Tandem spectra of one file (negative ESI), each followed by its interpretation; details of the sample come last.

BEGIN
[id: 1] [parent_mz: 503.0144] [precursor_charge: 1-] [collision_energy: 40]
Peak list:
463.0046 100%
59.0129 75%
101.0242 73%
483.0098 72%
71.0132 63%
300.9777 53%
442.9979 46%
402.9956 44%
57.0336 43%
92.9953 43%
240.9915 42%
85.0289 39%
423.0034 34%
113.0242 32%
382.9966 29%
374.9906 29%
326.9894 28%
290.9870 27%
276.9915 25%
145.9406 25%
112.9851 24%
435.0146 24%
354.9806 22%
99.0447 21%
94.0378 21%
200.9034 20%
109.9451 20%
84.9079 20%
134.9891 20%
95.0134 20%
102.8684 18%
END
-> No confident match or formula. The spectrum may be mixed. RT = 6.7 min

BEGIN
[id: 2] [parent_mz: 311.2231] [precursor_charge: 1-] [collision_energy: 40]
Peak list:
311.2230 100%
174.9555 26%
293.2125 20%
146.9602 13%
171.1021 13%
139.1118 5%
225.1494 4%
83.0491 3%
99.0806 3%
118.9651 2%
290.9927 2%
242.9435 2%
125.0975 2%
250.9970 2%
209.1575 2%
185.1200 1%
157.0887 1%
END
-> Unassigned. RT = 6.7 min

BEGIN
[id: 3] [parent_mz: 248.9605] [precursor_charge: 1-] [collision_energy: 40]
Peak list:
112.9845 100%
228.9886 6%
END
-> Reads as salt cluster ion (C4O4F6Na-). Estimated probability 0.97. RT = 6.7 min

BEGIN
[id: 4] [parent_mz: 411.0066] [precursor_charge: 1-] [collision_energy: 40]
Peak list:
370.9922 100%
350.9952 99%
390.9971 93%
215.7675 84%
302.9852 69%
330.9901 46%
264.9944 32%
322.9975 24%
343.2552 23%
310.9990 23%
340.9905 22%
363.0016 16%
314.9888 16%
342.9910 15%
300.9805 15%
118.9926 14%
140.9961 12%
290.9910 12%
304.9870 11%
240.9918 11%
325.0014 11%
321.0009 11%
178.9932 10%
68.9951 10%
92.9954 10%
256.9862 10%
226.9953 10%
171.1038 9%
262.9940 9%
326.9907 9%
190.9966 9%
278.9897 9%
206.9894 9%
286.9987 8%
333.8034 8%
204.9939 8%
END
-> Neutral losses: HF to 390.9971. The spectrum may be mixed. RT = 6.7 min

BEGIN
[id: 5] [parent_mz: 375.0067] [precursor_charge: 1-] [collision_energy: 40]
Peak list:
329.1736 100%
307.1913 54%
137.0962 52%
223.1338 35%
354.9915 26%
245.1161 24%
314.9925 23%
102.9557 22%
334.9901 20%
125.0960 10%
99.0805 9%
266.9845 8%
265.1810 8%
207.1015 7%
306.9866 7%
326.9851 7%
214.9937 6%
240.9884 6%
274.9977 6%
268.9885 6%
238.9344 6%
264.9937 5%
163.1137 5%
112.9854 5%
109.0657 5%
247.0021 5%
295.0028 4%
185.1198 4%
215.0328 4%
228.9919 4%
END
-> No confident match or formula. The spectrum may be mixed. RT = 6.7 min

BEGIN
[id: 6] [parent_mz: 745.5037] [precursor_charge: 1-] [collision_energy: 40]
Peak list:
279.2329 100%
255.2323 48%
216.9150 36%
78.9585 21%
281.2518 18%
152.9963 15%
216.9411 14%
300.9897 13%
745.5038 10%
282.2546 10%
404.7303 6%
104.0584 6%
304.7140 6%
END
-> Ion formula C40H74O10P-; adduct and structure open. This scan alone may not settle the call. RT = 6.7 min

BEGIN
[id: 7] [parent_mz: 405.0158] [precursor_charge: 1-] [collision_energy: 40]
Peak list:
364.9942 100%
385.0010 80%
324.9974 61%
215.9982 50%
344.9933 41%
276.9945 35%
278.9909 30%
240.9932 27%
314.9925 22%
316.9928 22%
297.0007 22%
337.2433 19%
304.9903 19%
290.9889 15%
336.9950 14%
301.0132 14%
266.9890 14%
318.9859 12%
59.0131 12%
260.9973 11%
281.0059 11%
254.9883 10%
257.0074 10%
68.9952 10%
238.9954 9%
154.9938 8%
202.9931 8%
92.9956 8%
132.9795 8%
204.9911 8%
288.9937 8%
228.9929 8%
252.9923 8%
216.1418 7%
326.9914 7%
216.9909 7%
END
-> Neutral losses: C2H4O2 to 344.9933. The spectrum may be mixed. RT = 6.7 min

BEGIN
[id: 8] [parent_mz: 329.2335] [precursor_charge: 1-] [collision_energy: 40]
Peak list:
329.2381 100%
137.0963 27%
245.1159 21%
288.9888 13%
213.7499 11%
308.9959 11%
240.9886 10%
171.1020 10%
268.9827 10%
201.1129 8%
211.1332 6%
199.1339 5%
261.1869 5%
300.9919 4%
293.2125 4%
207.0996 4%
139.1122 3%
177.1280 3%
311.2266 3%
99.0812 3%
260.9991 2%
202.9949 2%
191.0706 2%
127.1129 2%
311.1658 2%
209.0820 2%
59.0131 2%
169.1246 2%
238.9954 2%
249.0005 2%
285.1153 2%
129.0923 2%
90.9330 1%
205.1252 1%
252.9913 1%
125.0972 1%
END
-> Unassigned. The spectrum may be mixed. RT = 6.7 min

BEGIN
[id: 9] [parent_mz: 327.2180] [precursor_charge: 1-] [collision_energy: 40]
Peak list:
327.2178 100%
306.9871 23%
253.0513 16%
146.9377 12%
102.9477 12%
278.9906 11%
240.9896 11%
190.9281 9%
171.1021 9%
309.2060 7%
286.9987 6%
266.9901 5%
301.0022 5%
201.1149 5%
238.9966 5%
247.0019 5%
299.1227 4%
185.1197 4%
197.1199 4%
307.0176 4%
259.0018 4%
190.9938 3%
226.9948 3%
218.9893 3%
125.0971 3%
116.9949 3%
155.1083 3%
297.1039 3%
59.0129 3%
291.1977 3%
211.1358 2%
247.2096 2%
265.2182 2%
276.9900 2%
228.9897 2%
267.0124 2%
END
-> Neutral losses: H2O to 309.2060. The spectrum may be mixed. RT = 6.7 min

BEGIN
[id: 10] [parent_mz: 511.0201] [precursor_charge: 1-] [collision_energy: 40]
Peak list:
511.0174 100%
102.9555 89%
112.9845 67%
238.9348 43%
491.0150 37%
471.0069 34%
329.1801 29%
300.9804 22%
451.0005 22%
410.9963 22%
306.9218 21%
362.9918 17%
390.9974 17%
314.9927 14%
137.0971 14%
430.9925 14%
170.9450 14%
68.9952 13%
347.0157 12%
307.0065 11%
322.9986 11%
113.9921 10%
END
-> Likely inorganic or metal-containing ion. Estimated probability 0.80. The spectrum may be mixed. RT = 6.7 min

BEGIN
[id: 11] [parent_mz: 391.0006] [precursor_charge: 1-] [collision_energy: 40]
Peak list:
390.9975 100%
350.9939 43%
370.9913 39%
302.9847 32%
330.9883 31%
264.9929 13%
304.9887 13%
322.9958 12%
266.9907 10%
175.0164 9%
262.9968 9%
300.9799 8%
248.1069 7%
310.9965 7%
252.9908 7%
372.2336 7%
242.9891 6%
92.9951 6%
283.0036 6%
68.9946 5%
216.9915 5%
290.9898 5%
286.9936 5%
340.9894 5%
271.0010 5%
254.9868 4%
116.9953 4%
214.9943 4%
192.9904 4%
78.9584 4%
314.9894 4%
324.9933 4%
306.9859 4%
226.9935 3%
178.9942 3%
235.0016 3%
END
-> Likely metal adduct ion. Estimated probability 0.57. RT = 6.7 min

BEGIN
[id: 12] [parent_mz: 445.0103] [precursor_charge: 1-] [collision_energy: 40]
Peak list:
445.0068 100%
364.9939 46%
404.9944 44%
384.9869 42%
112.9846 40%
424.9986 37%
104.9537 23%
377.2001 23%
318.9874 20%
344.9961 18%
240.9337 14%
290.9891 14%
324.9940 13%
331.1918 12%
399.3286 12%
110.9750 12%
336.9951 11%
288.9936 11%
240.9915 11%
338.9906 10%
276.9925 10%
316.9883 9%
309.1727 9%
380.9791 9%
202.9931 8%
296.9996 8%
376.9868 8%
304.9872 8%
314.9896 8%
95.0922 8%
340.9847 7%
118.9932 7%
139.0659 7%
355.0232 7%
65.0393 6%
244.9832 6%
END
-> Neutral losses: C2H4O2 to 384.9869. The spectrum may be mixed. RT = 6.7 min

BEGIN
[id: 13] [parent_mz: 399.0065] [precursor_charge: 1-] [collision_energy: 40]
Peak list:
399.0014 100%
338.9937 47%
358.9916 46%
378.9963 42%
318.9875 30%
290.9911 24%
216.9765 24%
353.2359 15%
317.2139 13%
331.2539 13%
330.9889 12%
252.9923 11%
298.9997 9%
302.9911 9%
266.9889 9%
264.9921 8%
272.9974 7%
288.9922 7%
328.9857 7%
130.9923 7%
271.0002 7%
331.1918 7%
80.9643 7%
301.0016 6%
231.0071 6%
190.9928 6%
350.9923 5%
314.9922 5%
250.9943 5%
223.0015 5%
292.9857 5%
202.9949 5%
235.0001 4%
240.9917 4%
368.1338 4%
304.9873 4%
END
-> Not annotated. The spectrum may be mixed. RT = 6.8 min

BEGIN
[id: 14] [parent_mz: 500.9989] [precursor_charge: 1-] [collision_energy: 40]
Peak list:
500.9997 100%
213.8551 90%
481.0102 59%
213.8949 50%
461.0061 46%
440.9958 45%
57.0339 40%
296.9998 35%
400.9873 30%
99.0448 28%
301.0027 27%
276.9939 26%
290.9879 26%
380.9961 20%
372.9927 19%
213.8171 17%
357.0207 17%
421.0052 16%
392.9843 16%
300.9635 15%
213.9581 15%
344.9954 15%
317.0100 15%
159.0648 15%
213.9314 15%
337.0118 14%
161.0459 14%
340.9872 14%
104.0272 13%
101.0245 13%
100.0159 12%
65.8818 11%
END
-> No annotation. The spectrum may be mixed. RT = 6.8 min

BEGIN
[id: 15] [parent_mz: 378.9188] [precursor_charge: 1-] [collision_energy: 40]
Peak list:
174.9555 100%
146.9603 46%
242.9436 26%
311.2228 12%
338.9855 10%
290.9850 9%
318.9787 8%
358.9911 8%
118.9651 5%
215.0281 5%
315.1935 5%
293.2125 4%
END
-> Likely inorganic or metal-containing ion. Estimated probability 0.80. The spectrum may be mixed. RT = 6.8 min

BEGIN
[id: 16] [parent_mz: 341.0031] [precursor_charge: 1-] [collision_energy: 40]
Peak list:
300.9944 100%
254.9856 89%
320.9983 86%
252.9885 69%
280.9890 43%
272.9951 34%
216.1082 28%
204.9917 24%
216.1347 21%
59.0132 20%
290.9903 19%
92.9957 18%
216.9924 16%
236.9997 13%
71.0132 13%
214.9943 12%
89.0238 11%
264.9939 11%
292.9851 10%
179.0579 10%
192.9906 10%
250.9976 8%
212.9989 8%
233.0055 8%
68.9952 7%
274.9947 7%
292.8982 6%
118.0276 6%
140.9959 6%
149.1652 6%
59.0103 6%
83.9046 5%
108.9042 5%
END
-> Unassigned. The spectrum may be mixed. RT = 6.8 min

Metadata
Organism or sample type: Triticum aestivum
Instrument: Thermo Q Exactive HF-X Orbitrap
Sample: method: negative polarity, C18; extract: 80% methanol; strain: Zhoumai 22; material: grain; cultivar: ZM22; chromatography: Reversed phase; Thermo Hypersil GOLD C18 (100 x 2.1mm, 1.9um)
Dataset: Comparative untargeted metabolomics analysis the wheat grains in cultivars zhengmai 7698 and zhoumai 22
